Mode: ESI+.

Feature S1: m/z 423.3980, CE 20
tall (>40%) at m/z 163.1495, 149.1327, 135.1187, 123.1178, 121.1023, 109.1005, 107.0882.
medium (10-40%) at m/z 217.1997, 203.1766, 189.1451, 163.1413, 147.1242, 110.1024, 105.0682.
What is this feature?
Main product ions: 149.1327 C11H17+, 123.1178 C9H15+, 109.1005 C8H13+. Tentative composition C31H51+. Some main peaks are unassigned, so the spectrum may be mixed. Eluted at 309 s.

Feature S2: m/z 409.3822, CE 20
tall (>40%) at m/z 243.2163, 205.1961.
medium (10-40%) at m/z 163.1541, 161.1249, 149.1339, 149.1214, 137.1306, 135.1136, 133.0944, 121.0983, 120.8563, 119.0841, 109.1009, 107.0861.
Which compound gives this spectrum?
Tentative composition C30H49+. Some main peaks are unassigned, so the spectrum may be mixed. Eluted at 309 s.

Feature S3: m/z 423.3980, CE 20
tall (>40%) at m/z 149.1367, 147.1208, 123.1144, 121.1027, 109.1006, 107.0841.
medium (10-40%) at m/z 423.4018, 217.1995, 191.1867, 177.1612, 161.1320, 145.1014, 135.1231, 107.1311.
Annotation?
Tentative composition C31H51+. A better scan would help confirm this. Some main peaks are unassigned, so the spectrum may be mixed. Eluted at 309 s.

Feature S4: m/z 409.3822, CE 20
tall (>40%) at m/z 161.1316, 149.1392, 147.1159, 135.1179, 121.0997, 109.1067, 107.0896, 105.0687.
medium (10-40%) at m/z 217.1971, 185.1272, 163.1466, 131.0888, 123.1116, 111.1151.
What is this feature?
Ion formula C30H49+; adduct and structure open. A better scan would help confirm this. Some main peaks are unassigned, so the spectrum may be mixed. Eluted at 309 s.

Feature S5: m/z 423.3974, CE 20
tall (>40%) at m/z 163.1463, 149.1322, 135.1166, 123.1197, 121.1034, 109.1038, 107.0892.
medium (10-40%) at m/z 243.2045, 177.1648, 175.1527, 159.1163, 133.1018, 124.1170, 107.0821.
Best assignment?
Tentative composition C31H51+. A better scan would help confirm this. Some main peaks are unassigned, so the spectrum may be mixed. Eluted at 310 s.

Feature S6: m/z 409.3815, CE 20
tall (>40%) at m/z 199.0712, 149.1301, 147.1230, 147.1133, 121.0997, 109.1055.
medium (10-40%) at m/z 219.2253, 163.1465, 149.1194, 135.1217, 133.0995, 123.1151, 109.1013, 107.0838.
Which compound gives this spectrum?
Ion formula C30H49+; adduct and structure open. A better scan would help confirm this. Some main peaks are unassigned, so the spectrum may be mixed. Eluted at 310 s.

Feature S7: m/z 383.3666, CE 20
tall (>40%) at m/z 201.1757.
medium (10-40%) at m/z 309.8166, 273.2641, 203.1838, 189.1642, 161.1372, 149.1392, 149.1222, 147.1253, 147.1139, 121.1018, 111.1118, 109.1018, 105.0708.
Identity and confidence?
Fragment formulas: 121.1018 C9H13+, 109.1018 C8H13+. Tentative composition C28H47+. Some main peaks are unassigned, so the spectrum may be mixed. Eluted at 310 s.

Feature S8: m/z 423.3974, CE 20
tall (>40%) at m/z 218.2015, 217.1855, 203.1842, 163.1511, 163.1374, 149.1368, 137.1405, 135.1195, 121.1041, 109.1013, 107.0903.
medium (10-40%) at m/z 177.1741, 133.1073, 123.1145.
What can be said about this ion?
Tentative composition C31H51+. Some main peaks are unassigned, so the spectrum may be mixed. Eluted at 310 s.

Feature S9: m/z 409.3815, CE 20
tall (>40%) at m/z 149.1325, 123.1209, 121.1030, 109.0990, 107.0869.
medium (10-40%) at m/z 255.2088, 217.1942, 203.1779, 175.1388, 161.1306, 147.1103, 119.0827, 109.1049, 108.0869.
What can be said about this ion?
Fragments: 217.1942 C16H25+, 203.1779 C15H23+, 149.1325 C11H17+. Ion formula C30H49+; adduct and structure open. Some main peaks are unassigned, so the spectrum may be mixed. Eluted at 310 s.

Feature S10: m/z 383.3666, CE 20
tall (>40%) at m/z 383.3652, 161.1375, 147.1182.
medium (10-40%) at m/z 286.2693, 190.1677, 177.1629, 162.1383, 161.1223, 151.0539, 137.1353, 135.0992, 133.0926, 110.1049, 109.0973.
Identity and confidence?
Tentative composition C28H47+. A better scan would help confirm this. Some main peaks are unassigned, so the spectrum may be mixed. Eluted at 310 s.

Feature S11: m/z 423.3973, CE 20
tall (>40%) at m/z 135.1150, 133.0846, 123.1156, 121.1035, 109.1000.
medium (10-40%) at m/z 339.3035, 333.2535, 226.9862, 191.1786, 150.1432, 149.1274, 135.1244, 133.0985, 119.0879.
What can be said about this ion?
Main product ions: 339.3035 C25H39+, 191.1786 C14H23+, 109.1000 C8H13+. Tentative composition C31H51+. Some main peaks are unassigned, so the spectrum may be mixed. Eluted at 311 s.

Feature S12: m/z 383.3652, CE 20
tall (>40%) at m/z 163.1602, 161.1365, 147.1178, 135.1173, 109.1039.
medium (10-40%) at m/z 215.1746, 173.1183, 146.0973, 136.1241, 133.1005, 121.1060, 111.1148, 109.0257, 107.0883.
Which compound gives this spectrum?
Assigned ions: 147.1178 C11H15+, 135.1173 C10H15+. Tentative composition C28H47+. Some main peaks are unassigned, so the spectrum may be mixed. Eluted at 311 s.

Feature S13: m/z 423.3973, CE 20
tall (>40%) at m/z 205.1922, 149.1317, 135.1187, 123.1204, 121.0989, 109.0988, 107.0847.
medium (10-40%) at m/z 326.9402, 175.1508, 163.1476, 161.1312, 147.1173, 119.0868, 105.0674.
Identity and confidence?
Fragments: 149.1317 C11H17+, 147.1173 C11H15+, 107.0847 C8H11+. Tentative composition C31H51+. Some main peaks are unassigned, so the spectrum may be mixed. Eluted at 311 s.

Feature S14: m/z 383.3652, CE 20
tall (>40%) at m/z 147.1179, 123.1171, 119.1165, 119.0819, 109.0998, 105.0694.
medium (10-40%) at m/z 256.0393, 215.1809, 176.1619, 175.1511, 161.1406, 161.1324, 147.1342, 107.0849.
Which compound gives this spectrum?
Tentative composition C28H47+. A better scan would help confirm this. Some main peaks are unassigned, so the spectrum may be mixed. Eluted at 311 s.

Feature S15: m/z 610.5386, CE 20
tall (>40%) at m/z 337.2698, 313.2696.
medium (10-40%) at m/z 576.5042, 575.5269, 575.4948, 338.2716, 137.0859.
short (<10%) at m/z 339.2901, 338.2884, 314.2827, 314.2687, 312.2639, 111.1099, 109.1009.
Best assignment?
Ion formula C37H72NO5+; adduct and structure open. A better scan would help confirm this. Some main peaks are unassigned, so the spectrum may be mixed. Eluted at 312 s.

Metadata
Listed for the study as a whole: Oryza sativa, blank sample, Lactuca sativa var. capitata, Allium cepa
Instrument: Waters Xevo G2 Q-Tof
Sample metadata: cultivar: Jarjan; biomaterial provider: NARO Genebank; bio material: MAFF:JP71261; tissue: caryopsis; organism: Oryza sativa
Study: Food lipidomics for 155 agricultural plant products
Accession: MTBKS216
